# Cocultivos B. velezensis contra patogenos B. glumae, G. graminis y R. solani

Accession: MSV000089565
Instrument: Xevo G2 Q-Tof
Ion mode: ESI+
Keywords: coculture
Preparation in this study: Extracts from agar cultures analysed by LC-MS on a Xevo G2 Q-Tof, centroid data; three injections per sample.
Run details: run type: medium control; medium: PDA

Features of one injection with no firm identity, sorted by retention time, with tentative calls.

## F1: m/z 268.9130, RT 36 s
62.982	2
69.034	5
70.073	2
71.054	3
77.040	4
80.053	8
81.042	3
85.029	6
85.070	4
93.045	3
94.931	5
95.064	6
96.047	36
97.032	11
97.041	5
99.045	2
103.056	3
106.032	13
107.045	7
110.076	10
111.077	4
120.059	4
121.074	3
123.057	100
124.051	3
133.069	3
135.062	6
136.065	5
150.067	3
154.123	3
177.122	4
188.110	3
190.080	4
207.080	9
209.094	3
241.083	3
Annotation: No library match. Formula: undetermined.

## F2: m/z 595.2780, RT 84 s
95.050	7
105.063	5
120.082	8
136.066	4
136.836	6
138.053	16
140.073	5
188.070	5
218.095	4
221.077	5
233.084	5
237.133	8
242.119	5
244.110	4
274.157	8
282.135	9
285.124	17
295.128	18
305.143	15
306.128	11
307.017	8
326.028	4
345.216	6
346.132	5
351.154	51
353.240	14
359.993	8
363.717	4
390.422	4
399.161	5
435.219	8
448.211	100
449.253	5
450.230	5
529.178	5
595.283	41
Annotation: Best ion formula, uncertain: C29H40N4NaO8+. A better scan would help confirm this. Confidence 0.70.
Fragment ions: 95.050 C6H7O+; 120.082 C8H10N+; 138.053 C5H9NNaO2+; 188.070 C9H11NNaO2+; 221.077 C5H14N2NaO6+; 237.133 C9H18N4NaO2+; 242.119 C15H16NO2+; 244.110 C13H14N3O2+; 282.135 C14H20NO5+; 285.124 C14H18N2NaO3+; 295.128 C12H20N2NaO5+; 305.143 C20H19NO2+•; 346.132 C18H20NO6+; 353.240 C14H33N4O6+; 595.283 C29H40N4NaO8+ (precursor)

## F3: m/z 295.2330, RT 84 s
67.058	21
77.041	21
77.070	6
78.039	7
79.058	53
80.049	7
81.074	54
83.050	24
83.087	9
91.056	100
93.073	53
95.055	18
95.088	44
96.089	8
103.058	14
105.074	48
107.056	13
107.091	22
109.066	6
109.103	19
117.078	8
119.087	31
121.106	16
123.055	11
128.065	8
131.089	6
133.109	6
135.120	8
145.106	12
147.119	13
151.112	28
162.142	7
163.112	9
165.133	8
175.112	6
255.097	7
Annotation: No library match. Formula: undetermined. Low-mass fragments fit 83.050 C5H7O+.

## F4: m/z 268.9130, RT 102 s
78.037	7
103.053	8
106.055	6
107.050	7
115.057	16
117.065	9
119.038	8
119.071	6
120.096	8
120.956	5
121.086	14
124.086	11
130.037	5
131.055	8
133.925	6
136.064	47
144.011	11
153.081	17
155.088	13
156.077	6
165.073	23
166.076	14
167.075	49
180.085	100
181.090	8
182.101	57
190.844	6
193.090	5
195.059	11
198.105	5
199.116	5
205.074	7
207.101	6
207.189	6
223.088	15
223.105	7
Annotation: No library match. Formula: undetermined.

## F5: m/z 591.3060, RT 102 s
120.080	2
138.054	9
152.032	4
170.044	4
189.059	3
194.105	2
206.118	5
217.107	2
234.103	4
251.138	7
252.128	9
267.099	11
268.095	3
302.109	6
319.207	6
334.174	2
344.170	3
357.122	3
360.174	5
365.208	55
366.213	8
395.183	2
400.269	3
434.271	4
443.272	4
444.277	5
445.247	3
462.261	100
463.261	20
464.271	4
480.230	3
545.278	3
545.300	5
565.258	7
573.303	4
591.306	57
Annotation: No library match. Formula: undetermined. Neutral losses: C5H7NO3 to 462.261.

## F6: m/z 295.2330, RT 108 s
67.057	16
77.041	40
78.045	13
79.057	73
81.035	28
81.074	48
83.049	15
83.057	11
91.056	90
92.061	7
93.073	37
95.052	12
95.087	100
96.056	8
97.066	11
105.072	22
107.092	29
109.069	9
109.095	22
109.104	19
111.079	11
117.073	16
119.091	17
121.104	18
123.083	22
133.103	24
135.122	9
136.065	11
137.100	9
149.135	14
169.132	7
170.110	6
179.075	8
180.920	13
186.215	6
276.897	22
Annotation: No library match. Formula: undetermined.

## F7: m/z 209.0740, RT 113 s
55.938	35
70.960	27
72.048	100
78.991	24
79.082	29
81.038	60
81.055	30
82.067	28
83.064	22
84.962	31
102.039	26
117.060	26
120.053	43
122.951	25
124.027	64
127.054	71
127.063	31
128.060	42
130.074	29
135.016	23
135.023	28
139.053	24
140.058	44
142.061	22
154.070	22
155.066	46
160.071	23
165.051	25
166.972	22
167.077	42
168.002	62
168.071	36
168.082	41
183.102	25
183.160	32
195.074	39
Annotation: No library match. Formula: undetermined. Low-mass fragments fit 142.061 C5H8N3O2+.

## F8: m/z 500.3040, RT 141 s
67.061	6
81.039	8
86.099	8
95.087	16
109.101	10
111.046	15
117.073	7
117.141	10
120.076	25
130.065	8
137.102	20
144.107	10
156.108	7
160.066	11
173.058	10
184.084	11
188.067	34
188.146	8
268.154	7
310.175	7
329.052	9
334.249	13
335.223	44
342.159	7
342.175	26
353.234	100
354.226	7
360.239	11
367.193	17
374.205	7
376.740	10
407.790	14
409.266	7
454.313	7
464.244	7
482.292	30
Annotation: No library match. Formula: undetermined. Neutral losses: H2O to 482.292. Low-mass fragments fit 109.101 C8H13+.

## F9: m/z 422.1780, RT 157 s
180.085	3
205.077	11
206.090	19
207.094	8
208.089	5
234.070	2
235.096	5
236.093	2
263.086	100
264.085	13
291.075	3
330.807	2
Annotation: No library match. Ranked ion formulas (unconfirmed): C20H28N3O5S+ (score 0.26, explains 78%).

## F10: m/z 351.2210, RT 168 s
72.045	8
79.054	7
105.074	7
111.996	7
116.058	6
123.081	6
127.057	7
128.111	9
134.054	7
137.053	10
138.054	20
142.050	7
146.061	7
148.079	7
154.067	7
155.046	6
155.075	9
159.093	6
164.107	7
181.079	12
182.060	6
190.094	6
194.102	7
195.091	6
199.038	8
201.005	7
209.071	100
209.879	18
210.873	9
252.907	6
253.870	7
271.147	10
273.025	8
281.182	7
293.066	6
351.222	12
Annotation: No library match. Formula: undetermined. Low-mass fragments fit 159.093 C10H11N2+, 154.067 C11H8N+, 79.054 C6H7+, 72.045 C3H6NO+.

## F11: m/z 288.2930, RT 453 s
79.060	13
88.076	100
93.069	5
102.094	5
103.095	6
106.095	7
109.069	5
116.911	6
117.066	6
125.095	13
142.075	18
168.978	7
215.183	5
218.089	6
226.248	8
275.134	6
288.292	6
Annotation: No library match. Formula: undetermined. Low-mass fragments fit 88.076 C4H10NO+.
